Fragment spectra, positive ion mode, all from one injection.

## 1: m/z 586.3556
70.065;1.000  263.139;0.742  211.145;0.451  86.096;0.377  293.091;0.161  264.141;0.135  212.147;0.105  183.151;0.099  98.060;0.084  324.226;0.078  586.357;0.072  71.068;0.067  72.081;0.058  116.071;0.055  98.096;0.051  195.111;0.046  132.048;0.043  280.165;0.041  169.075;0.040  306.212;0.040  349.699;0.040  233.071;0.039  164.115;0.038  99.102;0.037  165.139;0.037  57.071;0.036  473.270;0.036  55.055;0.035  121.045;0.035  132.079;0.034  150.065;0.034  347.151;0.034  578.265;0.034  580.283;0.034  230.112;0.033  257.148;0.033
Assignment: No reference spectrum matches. Formula: undetermined. Low-mass fragments fit 98.096 C6H12N+, 98.060 C5H8NO+, 72.081 C4H10N+, 70.065 C4H8N+. Often a marker: 70.065 (proline immonium); isomers are possible. Eluted at 623 s.

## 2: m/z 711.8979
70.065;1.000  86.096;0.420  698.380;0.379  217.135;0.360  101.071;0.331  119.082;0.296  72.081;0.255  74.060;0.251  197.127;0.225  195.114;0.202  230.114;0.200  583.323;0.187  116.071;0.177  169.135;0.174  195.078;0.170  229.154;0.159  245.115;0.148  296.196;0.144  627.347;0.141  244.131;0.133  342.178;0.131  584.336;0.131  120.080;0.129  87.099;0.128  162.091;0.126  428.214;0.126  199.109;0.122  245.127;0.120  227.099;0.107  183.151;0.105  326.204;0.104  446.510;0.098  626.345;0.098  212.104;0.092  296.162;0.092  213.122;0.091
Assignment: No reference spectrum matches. Formula: undetermined. Low-mass fragments fit 120.080 C8H10N+, 119.082 C4H11N2O2+, 116.071 C5H10NO2+, 101.071 C4H9N2O+, 86.096 C5H12N+, 74.060 C3H8NO+, 72.081 C4H10N+, 70.065 C4H8N+. Often a marker: 86.096 (leucine or isoleucine immonium), 70.065 (proline immonium); isomers are possible. Eluted at 624 s.

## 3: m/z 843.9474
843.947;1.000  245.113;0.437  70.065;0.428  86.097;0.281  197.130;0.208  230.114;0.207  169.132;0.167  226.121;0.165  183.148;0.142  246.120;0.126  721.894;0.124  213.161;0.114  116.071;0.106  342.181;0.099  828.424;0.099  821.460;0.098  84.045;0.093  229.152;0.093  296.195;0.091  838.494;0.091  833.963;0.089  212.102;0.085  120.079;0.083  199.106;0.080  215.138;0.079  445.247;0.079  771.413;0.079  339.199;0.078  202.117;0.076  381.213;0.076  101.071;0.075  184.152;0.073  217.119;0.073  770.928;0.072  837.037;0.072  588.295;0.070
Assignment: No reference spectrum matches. Formula: undetermined. Low-mass fragments fit 116.071 C5H10NO2+, 101.071 C4H9N2O+, 86.097 C5H12N+, 70.065 C4H8N+. Often a marker: 86.097 (leucine or isoleucine immonium), 70.065 (proline immonium); isomers are possible. Eluted at 624 s.

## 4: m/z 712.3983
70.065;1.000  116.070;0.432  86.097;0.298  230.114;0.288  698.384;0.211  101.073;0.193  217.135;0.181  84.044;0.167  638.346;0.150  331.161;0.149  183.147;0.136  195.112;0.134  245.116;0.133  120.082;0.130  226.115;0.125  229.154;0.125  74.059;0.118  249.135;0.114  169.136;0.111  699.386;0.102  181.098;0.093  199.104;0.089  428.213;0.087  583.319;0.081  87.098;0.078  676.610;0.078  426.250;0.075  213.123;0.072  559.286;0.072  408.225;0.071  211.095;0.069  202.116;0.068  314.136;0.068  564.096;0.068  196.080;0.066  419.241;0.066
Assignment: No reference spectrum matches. Formula: undetermined. Low-mass fragments fit 116.070 C5H10NO2+, 84.044 C4H6NO+, 70.065 C4H8N+. Often a marker: 84.044 (glutamate or glutamine fragment), 70.065 (proline immonium); isomers are possible. Eluted at 624 s.

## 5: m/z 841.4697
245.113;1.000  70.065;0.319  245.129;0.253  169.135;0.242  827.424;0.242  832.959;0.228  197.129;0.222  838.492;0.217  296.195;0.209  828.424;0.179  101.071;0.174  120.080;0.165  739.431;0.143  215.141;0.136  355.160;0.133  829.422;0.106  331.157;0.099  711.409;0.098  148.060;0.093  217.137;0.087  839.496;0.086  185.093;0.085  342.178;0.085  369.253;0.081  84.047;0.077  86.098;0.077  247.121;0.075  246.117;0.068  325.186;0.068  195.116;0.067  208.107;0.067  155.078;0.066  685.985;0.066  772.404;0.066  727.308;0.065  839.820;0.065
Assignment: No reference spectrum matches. Formula: undetermined. Low-mass fragments fit 101.071 C4H9N2O+, 70.065 C4H8N+. Often a marker: 70.065 (proline immonium); isomers are possible. Eluted at 625 s.

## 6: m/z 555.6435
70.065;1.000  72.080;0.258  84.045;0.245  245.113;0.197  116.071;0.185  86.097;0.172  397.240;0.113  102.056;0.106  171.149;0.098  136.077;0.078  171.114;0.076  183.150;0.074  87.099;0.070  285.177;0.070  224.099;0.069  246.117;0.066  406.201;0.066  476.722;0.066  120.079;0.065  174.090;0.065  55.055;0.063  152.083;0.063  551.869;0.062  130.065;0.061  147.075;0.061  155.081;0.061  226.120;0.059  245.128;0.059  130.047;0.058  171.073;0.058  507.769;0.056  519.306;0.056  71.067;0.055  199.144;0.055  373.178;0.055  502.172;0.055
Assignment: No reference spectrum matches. Formula: undetermined. Low-mass fragments fit 171.149 C9H19N2O+, 130.065 C9H8N+, 116.071 C5H10NO2+, 86.097 C5H12N+, 84.045 C4H6NO+, 70.065 C4H8N+. Often a marker: 86.097 (leucine or isoleucine immonium), 84.045 (glutamate or glutamine fragment), 70.065 (proline immonium); isomers are possible. Eluted at 625 s.

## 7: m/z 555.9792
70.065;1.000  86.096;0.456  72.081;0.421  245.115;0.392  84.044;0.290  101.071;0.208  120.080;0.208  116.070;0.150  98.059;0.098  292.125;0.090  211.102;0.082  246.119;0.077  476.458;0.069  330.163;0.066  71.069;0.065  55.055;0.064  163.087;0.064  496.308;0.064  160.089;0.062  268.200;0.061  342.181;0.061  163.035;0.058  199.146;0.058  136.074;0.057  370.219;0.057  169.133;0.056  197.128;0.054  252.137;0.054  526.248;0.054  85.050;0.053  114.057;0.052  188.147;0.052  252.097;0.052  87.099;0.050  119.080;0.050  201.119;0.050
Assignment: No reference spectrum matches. Formula: undetermined. Low-mass fragments fit 169.133 C9H17N2O+, 120.080 C8H10N+, 101.071 C4H9N2O+, 86.096 C5H12N+, 84.044 C4H6NO+, 72.081 C4H10N+, 70.065 C4H8N+, 55.055 C4H7+. Often a marker: 120.080 (phenylalanine immonium), 86.096 (leucine or isoleucine immonium), 84.044 (glutamate or glutamine fragment); isomers are possible. Eluted at 626 s.

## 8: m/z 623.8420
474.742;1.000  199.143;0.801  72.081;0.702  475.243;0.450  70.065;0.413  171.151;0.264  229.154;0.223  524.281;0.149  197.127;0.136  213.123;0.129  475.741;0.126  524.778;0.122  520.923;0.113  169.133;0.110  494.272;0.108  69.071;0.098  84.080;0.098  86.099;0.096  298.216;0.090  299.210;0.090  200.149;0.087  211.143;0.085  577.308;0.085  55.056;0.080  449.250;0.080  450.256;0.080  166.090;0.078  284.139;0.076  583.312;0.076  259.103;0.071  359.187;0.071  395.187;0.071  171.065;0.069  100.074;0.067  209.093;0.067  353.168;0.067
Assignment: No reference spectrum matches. Formula: undetermined. Low-mass fragments fit 171.065 C8H11O4+, 169.133 C9H17N2O+, 72.081 C4H10N+, 70.065 C4H8N+. Often a marker: 70.065 (proline immonium); isomers are possible. Eluted at 629 s.

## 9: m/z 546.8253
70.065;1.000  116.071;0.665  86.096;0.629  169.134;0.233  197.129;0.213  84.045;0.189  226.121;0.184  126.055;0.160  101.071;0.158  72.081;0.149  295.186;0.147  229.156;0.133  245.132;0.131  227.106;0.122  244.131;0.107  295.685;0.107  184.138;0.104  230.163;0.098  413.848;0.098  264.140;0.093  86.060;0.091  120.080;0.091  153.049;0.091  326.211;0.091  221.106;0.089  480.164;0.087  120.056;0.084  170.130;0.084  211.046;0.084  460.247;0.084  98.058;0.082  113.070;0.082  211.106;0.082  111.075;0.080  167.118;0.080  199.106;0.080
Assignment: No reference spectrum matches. Formula: undetermined. Low-mass fragments fit 169.134 C9H17N2O+, 167.118 C9H15N2O+, 126.055 C6H8NO2+, 120.056 C6H6N3+, 116.071 C5H10NO2+, 101.071 C4H9N2O+, 86.096 C5H12N+, 86.060 C4H8NO+, 84.045 C4H6NO+, 72.081 C4H10N+, 70.065 C4H8N+. Often a marker: 86.096 (leucine or isoleucine immonium), 84.045 (glutamate or glutamine fragment), 70.065 (proline immonium); isomers are possible. Eluted at 631 s.

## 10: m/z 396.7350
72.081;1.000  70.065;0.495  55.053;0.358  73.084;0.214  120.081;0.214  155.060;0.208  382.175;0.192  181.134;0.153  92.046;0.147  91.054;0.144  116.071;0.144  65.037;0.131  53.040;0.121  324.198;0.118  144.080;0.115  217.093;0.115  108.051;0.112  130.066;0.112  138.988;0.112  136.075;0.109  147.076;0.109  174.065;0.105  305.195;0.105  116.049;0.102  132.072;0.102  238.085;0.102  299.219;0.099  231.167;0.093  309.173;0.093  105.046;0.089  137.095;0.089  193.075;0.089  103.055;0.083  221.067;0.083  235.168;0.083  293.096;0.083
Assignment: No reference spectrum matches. Formula: undetermined. Low-mass fragments fit 147.076 C5H11N2O3+, 116.071 C5H10NO2+, 116.049 C8H6N+, 91.054 C7H7+, 72.081 C4H10N+, 70.065 C4H8N+. Often a marker: 70.065 (proline immonium); isomers are possible. Eluted at 636 s.

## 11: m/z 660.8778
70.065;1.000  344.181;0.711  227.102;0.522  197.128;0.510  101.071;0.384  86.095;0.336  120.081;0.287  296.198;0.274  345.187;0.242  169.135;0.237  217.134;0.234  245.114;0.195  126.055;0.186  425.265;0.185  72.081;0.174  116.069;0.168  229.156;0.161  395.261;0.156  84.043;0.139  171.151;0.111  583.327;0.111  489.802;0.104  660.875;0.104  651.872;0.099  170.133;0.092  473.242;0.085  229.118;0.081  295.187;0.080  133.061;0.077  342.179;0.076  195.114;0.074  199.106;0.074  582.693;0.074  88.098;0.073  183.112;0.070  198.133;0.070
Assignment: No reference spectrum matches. Formula: undetermined. Low-mass fragments fit 126.055 C6H8NO2+, 120.081 C8H10N+, 101.071 C4H9N2O+, 72.081 C4H10N+, 70.065 C4H8N+. Often a marker: 120.081 (phenylalanine immonium), 70.065 (proline immonium); isomers are possible. Eluted at 642 s.

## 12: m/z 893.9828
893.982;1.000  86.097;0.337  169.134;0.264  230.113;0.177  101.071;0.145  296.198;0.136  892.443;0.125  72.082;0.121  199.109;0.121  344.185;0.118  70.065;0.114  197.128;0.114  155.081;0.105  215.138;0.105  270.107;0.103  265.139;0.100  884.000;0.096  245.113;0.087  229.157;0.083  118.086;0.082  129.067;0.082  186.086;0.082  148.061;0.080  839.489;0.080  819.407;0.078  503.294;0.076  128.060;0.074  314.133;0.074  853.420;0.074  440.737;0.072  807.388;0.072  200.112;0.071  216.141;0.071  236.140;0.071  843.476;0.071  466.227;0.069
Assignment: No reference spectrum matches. Formula: undetermined. Low-mass fragments fit 155.081 C7H11N2O2+, 101.071 C4H9N2O+, 86.097 C5H12N+, 70.065 C4H8N+. Often a marker: 86.097 (leucine or isoleucine immonium), 70.065 (proline immonium); isomers are possible. Eluted at 645 s.

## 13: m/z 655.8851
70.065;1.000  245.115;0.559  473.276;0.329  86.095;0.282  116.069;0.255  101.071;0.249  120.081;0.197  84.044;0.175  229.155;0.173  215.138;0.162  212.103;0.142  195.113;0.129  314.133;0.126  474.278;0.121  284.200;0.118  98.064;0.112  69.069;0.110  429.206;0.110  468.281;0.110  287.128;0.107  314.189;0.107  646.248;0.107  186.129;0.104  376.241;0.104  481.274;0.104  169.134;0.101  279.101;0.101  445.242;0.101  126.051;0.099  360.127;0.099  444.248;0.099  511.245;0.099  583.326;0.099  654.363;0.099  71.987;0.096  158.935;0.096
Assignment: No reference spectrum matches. Formula: undetermined. Low-mass fragments fit 101.071 C4H9N2O+, 84.044 C4H6NO+, 70.065 C4H8N+. Often a marker: 84.044 (glutamate or glutamine fragment), 70.065 (proline immonium); isomers are possible. Eluted at 653 s.

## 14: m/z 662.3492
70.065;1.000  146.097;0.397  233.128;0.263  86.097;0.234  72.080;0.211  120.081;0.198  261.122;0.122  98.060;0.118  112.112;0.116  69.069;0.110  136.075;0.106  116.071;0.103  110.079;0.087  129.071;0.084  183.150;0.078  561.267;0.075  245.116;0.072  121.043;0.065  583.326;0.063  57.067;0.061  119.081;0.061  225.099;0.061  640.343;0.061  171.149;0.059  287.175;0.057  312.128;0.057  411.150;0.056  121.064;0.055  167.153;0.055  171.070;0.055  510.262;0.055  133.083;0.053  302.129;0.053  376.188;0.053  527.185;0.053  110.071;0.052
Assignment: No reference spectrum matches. Formula: undetermined. Low-mass fragments fit 171.149 C9H19N2O+, 146.097 C10H12N+, 136.075 C8H10NO+, 120.081 C8H10N+, 116.071 C5H10NO2+, 112.112 C7H14N+, 110.071 C5H8N3+, 98.060 C5H8NO+, 86.097 C5H12N+, 70.065 C4H8N+. Often a marker: 120.081 (phenylalanine immonium), 86.097 (leucine or isoleucine immonium), 70.065 (proline immonium); isomers are possible. Eluted at 656 s.

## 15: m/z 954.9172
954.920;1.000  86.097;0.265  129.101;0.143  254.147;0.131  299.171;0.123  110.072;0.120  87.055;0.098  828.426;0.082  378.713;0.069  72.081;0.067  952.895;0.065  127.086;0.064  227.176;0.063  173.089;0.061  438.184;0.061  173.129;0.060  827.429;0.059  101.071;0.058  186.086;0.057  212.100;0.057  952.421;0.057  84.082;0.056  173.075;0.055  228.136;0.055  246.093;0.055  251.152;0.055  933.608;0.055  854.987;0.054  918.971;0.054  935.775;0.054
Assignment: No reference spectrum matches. Formula: undetermined. Low-mass fragments fit 173.129 C8H17N2O2+, 127.086 C6H11N2O+, 110.072 C5H8N3+, 101.071 C4H9N2O+, 87.055 C3H7N2O+, 86.097 C5H12N+, 72.081 C4H10N+. Often a marker: 110.072 (histidine immonium), 86.097 (leucine or isoleucine immonium); isomers are possible. Eluted at 664 s.

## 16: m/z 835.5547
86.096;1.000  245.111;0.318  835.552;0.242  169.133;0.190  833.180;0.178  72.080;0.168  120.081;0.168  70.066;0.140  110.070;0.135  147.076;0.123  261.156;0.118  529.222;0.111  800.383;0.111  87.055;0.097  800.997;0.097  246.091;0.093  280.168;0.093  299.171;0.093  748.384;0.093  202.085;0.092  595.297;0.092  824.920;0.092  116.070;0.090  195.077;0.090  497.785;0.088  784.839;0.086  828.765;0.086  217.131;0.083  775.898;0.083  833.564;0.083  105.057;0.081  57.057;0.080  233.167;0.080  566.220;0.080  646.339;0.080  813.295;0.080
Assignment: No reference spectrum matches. Formula: undetermined. Low-mass fragments fit 169.133 C9H17N2O+, 147.076 C5H11N2O3+, 120.081 C8H10N+, 87.055 C3H7N2O+, 86.096 C5H12N+. Often a marker: 120.081 (phenylalanine immonium), 86.096 (leucine or isoleucine immonium); isomers are possible. Eluted at 665 s.

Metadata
Sample origin: Pseudomonas aeruginosa
Mass spectrometer: timsTOF Pro
Material: bacterial cell pellet
Method: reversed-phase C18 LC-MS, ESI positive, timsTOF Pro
Extract: methanol
Medium: LB medium
Strain: isolate CH4681
Time: grown to OD600 about 2
Data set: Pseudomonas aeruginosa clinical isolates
